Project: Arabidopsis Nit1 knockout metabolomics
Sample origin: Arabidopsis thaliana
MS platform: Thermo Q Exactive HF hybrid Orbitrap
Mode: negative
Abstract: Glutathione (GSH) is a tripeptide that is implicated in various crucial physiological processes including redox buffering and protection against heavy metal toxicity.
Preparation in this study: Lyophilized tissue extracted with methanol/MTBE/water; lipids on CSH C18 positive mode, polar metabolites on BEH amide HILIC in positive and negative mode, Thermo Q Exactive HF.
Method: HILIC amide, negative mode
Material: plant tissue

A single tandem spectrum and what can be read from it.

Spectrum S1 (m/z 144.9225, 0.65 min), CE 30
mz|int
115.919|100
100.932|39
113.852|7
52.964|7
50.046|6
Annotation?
Reads as inorganic or metal-containing ion.
